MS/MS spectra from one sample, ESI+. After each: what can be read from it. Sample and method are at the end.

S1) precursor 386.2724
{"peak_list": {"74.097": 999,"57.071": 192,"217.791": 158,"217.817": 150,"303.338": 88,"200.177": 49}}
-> Ranked ion formulas (unconfirmed): C21H40NO3S+ (score 0.40, explains 45%). Low-mass fragments fit 74.097 C4H12N+. Elutes at 12.1 min.

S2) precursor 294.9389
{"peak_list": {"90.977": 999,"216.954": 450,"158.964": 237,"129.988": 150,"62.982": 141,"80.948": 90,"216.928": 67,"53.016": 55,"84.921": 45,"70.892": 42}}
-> Reads as inorganic or metal-containing ion. Elutes at 12.2 min.

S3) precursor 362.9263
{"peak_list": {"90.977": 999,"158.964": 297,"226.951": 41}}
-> Likely salt cluster ion: C5H5O10Na6+. Elutes at 12.3 min.

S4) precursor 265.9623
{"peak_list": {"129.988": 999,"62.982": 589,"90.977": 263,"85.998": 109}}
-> Reads as inorganic or metal-containing ion. Elutes at 12.3 min.

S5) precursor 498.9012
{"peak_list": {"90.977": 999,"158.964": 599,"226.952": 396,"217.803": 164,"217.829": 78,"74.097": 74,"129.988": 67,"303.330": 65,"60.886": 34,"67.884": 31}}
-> Likely salt cluster ion: C7H3O10F6Na6+. Elutes at 12.4 min.

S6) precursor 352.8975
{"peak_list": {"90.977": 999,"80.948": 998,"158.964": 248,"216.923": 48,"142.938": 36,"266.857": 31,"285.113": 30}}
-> Reads as inorganic or metal-containing ion. Elutes at 12.4 min.

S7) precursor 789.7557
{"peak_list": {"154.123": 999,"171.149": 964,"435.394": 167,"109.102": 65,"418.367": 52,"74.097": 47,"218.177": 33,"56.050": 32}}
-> Low-mass fragments fit 154.123 C9H16NO+, 109.102 C8H13+. Elutes at 12.4 min.

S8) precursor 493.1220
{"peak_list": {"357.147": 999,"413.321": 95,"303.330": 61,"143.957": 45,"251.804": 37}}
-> Ranked ion formulas (unconfirmed): C23H22N2NaO9+ (score 0.13, explains 51%). Elutes at 12.5 min.

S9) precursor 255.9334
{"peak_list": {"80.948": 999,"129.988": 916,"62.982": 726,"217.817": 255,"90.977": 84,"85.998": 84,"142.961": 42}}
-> Reads as inorganic or metal-containing ion. Elutes at 12.5 min.

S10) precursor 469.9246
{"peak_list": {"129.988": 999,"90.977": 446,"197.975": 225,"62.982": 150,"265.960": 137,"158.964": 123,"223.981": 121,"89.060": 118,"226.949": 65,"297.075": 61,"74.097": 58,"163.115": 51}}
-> Reads as inorganic or metal-containing ion. Elutes at 12.5 min.

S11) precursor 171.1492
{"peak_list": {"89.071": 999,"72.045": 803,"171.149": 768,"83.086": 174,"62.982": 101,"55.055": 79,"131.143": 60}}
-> Ion C9H19N2O+, likely [M+H]+ of C9H18N2O; structure open. Elutes at 12.5 min.
Fragment ions: 55.055 = C4H7+ | 72.045 = C3H6NO+ (loss of C6H13N) | 83.086 = C6H11+ (loss of C3H8N2O) | 89.071 = C3H9N2O+ (loss of C6H10) | 131.143 = C8H19O+ (loss of CN2) | 171.149 = C9H19N2O+ precursor
Candidates for C9H18N2O [M+H]+, with the chance of each: 3-Cyclohexyl-1,1-dimethylurea, CN(C)C(=O)NC1CCCCC1: 0.19 | other: 0.81

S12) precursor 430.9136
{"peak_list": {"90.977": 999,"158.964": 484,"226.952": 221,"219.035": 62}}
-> Likely salt cluster ion: C6H6O12Na7+. Elutes at 12.5 min.

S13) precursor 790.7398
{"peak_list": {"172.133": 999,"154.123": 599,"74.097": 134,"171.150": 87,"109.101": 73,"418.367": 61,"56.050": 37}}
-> Low-mass fragments fit 172.133 C9H18NO2+, 171.150 C9H19N2O+, 109.101 C8H13+, 74.097 C4H12N+. Elutes at 12.5 min.

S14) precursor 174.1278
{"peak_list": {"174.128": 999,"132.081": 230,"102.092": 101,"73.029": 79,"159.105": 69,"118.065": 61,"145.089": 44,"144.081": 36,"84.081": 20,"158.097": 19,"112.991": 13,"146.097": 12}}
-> Likely 2,2,4-Trimethyl-1,2-dihydroquinoline, CC1=CC(C)(C)Nc2ccccc21 (C12H15N, [M+H]+). Elutes at 12.5 min.
Fragment ions: 84.081 = C5H10N+ (loss of C7H6) | 118.065 = C8H8N+ (loss of C4H8) | 132.081 = C9H10N+ (loss of C3H6) | 144.081 = C10H10N+ (loss of C2H6) | 145.089 = C10H11N+• | 146.097 = C10H12N+ (loss of C2H4) | 158.097 = C11H12N+ (loss of CH4) | 159.105 = C11H13N+• | 174.128 = C12H16N+ precursor
Candidates for C12H15N [M+H]+, with the chance of each: 2,2,4-Trimethyl-1,2-dihydroquinoline, CC1=CC(C)(C)Nc2ccccc21: 0.76 | other: 0.24

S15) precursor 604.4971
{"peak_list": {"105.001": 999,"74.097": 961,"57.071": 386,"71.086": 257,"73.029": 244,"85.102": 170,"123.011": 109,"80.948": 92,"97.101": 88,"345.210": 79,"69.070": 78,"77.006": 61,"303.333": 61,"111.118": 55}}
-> Tentative composition C34H70NO5S+. Elutes at 12.6 min.
Fragment ions: 57.071 = C4H9+ | 69.070 = C5H9+ | 71.086 = C5H11+ | 73.029 = C3H5O2+ | 77.006 = C2H5OS+ | 85.102 = C6H13+ | 97.101 = C7H13+ | 105.001 = C3H5O2S+ | 111.118 = C8H15+ | 123.011 = C3H7O3S+

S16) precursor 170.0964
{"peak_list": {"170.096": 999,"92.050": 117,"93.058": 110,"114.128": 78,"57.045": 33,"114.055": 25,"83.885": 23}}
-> Ion formula C12H12N+; adduct and structure open. A better scan would help confirm this. Elutes at 12.6 min.
Fragment ions: 92.050 = C6H6N+ (loss of C6H6) | 93.058 = C6H7N+• | 170.096 = C12H12N+ precursor

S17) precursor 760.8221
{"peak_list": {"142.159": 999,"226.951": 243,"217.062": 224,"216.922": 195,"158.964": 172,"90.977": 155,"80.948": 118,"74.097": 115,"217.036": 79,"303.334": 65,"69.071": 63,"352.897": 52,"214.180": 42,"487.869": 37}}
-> Low-mass fragments fit 142.159 C9H20N+, 74.097 C4H12N+. Elutes at 12.6 min.

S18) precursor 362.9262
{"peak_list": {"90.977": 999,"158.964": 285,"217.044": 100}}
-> Reads as inorganic or metal-containing ion. Elutes at 12.6 min.

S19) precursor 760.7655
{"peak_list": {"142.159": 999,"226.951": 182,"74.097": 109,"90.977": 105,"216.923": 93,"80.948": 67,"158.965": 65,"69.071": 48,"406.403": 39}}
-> Low-mass fragments fit 142.159 C9H20N+, 74.097 C4H12N+. Elutes at 12.7 min.

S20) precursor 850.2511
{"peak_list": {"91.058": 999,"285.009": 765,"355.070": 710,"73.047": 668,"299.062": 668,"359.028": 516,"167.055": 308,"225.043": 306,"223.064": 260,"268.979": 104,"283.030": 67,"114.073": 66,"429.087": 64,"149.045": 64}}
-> Reads as siloxane background ion. Elutes at 12.7 min.

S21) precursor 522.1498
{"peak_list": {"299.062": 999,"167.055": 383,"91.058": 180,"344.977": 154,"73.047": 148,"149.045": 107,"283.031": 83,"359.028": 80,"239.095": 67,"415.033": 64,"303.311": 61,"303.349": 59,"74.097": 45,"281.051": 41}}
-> Reads as siloxane background ion. Elutes at 12.7 min.

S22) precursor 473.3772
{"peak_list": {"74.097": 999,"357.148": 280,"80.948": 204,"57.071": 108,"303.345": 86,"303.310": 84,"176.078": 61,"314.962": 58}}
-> Ranked ion formulas (unconfirmed): C26H53N2O3S+ (score 0.08, explains 30%). Low-mass fragments fit 74.097 C4H12N+. Elutes at 12.7 min.

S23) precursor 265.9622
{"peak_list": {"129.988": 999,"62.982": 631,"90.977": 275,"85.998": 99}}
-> Reads as inorganic or metal-containing ion. Elutes at 12.8 min.

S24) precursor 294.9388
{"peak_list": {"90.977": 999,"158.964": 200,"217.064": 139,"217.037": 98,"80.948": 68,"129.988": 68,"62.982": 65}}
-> Reads as inorganic or metal-containing ion. Elutes at 12.8 min.

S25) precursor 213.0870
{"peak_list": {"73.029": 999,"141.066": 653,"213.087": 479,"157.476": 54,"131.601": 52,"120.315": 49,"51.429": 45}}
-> Ion C9H13N2O4+, likely [M+H]+ of C9H12N2O4; structure open. Elutes at 12.8 min.
Fragment ions: 73.029 = C3H5O2+ | 141.066 = C6H9N2O2+ (loss of C3H4O2) | 213.087 = C9H13N2O4+ precursor
Candidates for C9H12N2O4 [M+H]+, with the chance of each: 3-[3-(2-carboxyethyl)imidazol-3-ium-1-yl]propanoic acid, O=C([O-])CC[n+]1ccn(CCC(=O)O)c1: 0.15 | other: 0.85

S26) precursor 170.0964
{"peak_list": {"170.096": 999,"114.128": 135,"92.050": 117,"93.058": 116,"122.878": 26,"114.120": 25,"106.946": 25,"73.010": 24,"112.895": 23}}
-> Ion formula C12H12N+; adduct and structure open. A better scan would help confirm this. Elutes at 12.9 min.

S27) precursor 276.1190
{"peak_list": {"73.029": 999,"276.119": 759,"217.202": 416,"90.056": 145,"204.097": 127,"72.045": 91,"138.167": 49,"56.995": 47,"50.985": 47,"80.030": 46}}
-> Low-mass fragments fit 73.029 C3H5O2+, 72.045 C3H6NO+. Elutes at 12.9 min.

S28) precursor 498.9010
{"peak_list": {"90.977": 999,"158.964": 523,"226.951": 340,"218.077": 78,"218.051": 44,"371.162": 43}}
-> Likely salt cluster ion: C7H3O10F6Na6+. Elutes at 13.0 min.

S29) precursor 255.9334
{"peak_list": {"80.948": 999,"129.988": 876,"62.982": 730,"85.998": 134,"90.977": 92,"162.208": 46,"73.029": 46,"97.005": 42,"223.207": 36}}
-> Reads as inorganic or metal-containing ion. Elutes at 13.1 min.

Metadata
Source given for the study: environmental samples
Acquired on: Q Exactive
Preparation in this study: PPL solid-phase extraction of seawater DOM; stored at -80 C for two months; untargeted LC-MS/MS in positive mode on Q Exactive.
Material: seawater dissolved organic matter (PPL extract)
Method: LC-MS/MS positive mode, Q Exactive
Setting: CTD cast seawater
Study: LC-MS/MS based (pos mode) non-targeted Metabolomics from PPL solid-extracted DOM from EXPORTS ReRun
